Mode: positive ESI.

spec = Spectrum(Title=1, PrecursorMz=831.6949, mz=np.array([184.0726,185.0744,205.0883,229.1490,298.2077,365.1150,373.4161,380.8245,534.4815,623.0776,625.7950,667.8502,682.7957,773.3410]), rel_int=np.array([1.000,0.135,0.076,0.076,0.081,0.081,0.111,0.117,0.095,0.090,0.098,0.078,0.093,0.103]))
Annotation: A weak lead: SM 42:0;O4, C47H97N2O8P, [M+H-H2O]+. A better scan would help confirm this. (p = 0.62). Observed at 5.4 min.
Peak formulas, by exact mass: 184.0726 C5H15NO4P+

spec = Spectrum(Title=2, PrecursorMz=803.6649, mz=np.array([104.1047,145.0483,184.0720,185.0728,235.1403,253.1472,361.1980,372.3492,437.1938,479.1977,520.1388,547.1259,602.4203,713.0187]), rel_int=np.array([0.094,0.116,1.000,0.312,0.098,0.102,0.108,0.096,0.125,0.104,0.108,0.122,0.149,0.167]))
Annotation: Best ion formula, uncertain: C45H92N2O7P+. Observed at 5.4 min.
Peak formulas, by exact mass: 145.0483 C6H9O4+ | 184.0720 C5H15NO4P+

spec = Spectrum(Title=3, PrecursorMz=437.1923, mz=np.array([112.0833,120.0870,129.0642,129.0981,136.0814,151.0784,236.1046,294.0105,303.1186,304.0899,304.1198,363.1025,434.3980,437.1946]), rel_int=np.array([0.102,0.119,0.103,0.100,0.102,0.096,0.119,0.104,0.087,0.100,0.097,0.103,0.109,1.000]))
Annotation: Best ion formula, uncertain: C24H30NaO6+. This ion alone may not settle the call. Observed at 5.5 min.

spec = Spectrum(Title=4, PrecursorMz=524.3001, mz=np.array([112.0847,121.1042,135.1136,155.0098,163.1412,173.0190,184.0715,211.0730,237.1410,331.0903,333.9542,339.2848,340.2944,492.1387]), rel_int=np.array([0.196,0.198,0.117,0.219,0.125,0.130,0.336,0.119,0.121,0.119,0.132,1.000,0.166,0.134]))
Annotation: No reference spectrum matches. No confident formula. Observed at 5.7 min.

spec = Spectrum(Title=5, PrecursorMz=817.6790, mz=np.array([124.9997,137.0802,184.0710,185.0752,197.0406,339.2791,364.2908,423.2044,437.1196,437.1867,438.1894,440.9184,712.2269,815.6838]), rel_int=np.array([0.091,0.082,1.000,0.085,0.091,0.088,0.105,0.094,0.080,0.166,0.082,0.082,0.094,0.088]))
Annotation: A weak lead: PC O-38:2, C46H90NO7P, [M+NH4]+. A better scan would help confirm this. (p = 0.61). Observed at 5.8 min.
Peak formulas, by exact mass: 124.9997 C2H6O4P+ | 137.0802 C5H13O4+ | 184.0710 C9H12O4+•

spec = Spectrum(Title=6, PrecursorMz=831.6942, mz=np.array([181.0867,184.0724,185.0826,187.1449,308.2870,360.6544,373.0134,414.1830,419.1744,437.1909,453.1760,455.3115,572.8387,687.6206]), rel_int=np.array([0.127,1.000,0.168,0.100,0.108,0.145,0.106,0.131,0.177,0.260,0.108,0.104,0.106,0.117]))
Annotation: Best ion formula, uncertain: C47H96N2O7P+. A better scan would help confirm this. Observed at 6.1 min.

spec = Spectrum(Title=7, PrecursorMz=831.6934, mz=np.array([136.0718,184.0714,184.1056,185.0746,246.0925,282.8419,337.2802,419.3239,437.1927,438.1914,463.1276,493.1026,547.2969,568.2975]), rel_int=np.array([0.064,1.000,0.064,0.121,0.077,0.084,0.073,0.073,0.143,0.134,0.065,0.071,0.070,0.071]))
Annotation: Probably SM 42:0;O4, C47H97N2O8P, as [M+H-H2O]+. A better scan would help confirm this. (p = 0.70). Observed at 6.3 min.
Peak formulas, by exact mass: 184.0714 C5H15NO4P+

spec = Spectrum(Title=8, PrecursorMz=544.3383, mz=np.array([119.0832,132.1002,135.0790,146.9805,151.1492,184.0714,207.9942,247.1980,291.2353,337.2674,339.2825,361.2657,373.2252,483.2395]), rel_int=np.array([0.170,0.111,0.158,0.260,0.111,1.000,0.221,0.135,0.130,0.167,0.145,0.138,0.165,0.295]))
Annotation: Best ion formula, uncertain: C28H51NO7P+. A better scan would help confirm this. Observed at 6.4 min.

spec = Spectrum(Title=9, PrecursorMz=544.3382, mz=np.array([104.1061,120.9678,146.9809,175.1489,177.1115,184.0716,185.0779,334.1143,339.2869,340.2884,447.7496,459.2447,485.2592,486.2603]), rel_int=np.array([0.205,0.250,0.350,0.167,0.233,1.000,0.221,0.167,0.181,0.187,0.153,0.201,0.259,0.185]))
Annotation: Ion C28H51NO7P+, likely [M+H]+ of C28H50NO7P; structure open. A better scan would help confirm this. (p = 0.74). Observed at 6.5 min.
Peak formulas, by exact mass: 104.1061 C5H14NO+ | 120.9678 C2H2O4P+ | 184.0716 C5H15NO4P+ | 334.1143 C14H23O7P+• | 339.2869 C21H39O3+ | 486.2603 C24H41NO7P+ loss of C4H10

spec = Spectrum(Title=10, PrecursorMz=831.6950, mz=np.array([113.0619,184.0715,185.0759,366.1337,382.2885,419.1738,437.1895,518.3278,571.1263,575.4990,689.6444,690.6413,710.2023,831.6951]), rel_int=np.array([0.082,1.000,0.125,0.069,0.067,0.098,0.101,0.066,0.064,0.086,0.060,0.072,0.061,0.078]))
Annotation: A weak lead: SM 42:1;O3, C47H95N2O7P, [M+H]+. A better scan would help confirm this. (p = 0.63). Observed at 6.5 min.
Peak formulas, by exact mass: 184.0715 C5H15NO4P+ | 831.6951 C47H96N2O7P+ (precursor)

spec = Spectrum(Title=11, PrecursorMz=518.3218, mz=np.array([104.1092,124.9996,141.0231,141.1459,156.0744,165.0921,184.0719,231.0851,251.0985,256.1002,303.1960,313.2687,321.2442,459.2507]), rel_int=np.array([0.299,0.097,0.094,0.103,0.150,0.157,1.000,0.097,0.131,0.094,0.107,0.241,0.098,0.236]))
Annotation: A weak lead: LPC 18:3, C26H48NO7P, [M+H]+. (p = 0.58). Observed at 6.7 min.
Peak formulas, by exact mass: 124.9996 C2H6O4P+ | 184.0719 C5H15NO4P+ | 459.2507 C23H40O7P+ loss of C3H9N

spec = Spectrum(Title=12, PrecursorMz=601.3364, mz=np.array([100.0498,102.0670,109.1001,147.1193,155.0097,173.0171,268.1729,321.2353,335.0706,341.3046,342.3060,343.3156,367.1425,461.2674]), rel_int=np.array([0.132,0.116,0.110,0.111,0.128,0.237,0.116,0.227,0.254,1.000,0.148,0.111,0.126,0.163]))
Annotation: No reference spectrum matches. No confident formula. Observed at 6.9 min.

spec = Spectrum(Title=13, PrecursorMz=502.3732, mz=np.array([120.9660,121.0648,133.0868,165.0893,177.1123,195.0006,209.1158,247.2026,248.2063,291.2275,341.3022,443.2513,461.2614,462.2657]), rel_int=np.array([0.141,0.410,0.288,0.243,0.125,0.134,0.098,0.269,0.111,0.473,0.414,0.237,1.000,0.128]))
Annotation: Best ion formula, uncertain: C27H52NO7+. A better scan would help confirm this. Much of the strong signal is not assigned to this ion. Observed at 7.2 min.

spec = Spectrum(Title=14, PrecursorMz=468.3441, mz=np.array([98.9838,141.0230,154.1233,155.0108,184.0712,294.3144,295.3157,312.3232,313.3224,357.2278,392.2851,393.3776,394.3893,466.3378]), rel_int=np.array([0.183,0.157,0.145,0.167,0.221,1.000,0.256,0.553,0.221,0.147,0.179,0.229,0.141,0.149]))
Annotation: Best ion formula, uncertain: C23H51NO6P+. A better scan would help confirm this. Observed at 7.4 min.

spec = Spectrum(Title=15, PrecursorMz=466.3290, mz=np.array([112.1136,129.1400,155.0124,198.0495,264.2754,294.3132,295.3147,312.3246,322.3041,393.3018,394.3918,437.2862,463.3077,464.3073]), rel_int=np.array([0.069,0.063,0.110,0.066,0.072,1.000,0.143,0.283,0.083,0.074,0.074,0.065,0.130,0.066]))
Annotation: A weak lead: LPE O-18:1, C23H48NO6P, [M+H]+. A better scan would help confirm this. (p = 0.53). Observed at 7.4 min.
Peak formulas, by exact mass: 294.3132 C20H40N+ | 312.3246 C20H42NO+

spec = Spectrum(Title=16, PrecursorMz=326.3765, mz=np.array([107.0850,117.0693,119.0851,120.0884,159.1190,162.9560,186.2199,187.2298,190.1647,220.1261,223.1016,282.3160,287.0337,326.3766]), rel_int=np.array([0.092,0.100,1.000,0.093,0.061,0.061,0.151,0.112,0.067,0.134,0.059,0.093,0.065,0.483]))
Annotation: Best ion formula, uncertain: C22H48N+. Observed at 7.5 min.

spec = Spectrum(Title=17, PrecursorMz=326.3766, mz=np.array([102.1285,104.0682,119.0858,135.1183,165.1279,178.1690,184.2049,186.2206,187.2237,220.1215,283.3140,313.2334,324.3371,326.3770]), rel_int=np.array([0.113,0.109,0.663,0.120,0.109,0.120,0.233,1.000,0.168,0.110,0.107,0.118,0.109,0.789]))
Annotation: Composition C22H48N+; not identified further. Observed at 7.6 min.

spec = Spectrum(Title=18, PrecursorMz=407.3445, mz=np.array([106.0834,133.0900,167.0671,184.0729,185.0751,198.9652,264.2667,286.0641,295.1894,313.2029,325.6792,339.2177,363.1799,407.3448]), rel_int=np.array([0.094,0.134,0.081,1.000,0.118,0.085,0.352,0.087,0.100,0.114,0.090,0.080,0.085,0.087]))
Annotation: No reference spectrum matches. No confident formula. Observed at 7.8 min.

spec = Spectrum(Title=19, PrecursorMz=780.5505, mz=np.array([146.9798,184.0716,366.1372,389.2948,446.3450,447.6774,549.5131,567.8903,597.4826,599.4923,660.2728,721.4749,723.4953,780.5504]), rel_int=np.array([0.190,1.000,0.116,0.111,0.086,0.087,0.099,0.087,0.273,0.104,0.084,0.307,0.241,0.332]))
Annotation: Ion C44H79NO8P+, likely [M+H]+ of C44H78NO8P; structure open. Class: Glycerophospholipids. (p = 0.92). Observed at 8.0 min.
Peak formulas, by exact mass: 184.0716 C5H15NO4P+ | 721.4749 C41H70O8P+ loss of C3H9N | 723.4953 C41H72O8P+ loss of C3H7N | 780.5504 C44H79NO8P+ (precursor)

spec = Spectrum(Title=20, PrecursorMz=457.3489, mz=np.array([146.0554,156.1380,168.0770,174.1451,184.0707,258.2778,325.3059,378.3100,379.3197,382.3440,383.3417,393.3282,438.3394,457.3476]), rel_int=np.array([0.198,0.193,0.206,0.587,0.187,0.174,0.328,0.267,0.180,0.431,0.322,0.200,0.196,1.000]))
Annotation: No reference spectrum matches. No confident formula. Neutral losses: C5H8O4 to 325.3059. Observed at 8.1 min.

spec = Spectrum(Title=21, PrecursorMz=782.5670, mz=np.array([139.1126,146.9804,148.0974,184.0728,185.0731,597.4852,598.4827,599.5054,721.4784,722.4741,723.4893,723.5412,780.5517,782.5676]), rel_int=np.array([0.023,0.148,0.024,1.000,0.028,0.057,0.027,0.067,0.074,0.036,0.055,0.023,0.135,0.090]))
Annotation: Best ion formula, uncertain: C42H82NNaO8P+. Class: Glycerophospholipids. (p = 0.86). Observed at 8.1 min.
Peak formulas, by exact mass: 146.9804 C2H5NaO4P+ | 599.5054 C39H67O4+ | 723.4893 C39H73NaO8P+ loss of C3H9N | 782.5676 C42H82NNaO8P+ (precursor)

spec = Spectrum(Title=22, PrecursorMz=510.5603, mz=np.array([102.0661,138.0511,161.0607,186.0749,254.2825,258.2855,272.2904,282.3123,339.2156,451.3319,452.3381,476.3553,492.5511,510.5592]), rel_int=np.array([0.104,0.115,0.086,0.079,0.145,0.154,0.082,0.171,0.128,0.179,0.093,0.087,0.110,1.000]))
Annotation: Best ion formula, uncertain: C34H72NO+. A better scan would help confirm this. Observed at 8.1 min.

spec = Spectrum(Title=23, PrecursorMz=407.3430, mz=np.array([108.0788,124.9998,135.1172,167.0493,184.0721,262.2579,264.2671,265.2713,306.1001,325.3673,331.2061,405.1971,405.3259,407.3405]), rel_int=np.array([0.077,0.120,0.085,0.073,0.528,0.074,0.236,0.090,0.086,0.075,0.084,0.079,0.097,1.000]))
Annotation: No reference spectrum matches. No confident formula. Low-mass fragments fit 135.1172 C10H15+. Observed at 8.1 min.

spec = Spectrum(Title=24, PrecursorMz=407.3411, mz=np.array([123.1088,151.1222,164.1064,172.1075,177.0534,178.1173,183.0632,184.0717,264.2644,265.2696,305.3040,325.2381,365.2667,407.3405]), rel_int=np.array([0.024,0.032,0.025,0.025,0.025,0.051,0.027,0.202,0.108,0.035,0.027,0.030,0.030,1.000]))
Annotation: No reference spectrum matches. No confident formula. Low-mass fragments fit 151.1222 C9H15N2+. Observed at 8.3 min.

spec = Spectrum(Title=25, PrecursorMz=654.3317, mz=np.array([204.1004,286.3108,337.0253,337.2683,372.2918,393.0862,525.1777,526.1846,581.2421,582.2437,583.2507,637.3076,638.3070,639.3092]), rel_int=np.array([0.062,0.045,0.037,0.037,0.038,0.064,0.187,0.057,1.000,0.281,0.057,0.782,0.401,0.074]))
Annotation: Best ion formula, uncertain: C33H54NO8P2+. The call may need more than this one scan. (p = 0.54). Observed at 8.4 min.
Peak formulas, by exact mass: 204.1004 C12H14NO2+ | 286.3108 C18H40NO+ | 393.0862 C15H23O8P2+ | 525.1777 C25H35O8P2+ | 581.2421 C29H43O8P2+ loss of C4H11N | 638.3070 C33H52O8P2+•
Ranked candidates for C33H50O8P2 [M+NH4]+: 25% CC(C)(C)c1ccc(OP2(=O)OCC3(CO2)COP(=O)(Oc2ccc(C(C)(C)C)cc2C(C)(C)C)OC3)c(C(C)(C)C)c1 | 75% not listed

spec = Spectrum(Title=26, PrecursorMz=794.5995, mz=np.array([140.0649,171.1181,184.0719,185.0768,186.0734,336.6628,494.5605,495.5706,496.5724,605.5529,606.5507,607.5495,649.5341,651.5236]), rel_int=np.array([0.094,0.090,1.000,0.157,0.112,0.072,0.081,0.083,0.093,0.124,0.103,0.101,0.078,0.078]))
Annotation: Ion C46H85NO7P+, likely [M+H]+ of C46H84NO7P; structure open. Class: Glycerophospholipids. (p = 0.75). Observed at 9.0 min.
Peak formulas, by exact mass: 184.0719 C5H15NO4P+ | 494.5605 C34H72N+ | 605.5529 C42H71NO+•

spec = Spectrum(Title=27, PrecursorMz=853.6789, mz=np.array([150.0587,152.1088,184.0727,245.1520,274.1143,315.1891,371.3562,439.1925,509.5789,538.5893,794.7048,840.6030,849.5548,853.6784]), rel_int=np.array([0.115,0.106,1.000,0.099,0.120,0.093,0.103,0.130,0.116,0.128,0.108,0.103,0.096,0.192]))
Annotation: Best ion formula, uncertain: C49H94N2O7P+. Observed at 9.0 min.
Peak formulas, by exact mass: 184.0727 C5H15NO4P+ | 245.1520 C16H21O2+ | 538.5893 C36H76NO+ | 853.6784 C49H94N2O7P+ (precursor)

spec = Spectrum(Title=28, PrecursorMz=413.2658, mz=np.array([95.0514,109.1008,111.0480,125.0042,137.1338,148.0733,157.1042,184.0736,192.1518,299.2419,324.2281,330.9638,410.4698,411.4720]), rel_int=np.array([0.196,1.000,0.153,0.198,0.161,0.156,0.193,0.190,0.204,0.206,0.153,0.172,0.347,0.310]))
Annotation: Best ion formula, uncertain: C24H38NaO4+. A better scan would help confirm this. Much of the strong signal is not assigned to this ion. Observed at 9.2 min.

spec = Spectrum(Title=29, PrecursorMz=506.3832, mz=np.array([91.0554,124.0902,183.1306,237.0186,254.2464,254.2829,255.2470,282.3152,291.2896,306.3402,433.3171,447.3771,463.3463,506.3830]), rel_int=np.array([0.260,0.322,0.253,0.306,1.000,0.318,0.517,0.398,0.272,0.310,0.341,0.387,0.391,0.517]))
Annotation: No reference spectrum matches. No confident formula. Observed at 9.2 min.

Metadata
Organism: Homo sapiens
MS platform: maXis
Material: cystic fibrosis sputum
Treatment: culture in medium at set pH
Dose: pH 5.5
Clinical group: cystic fibrosis
Data set: WinCF pH Experiment Dec 2015
Accession: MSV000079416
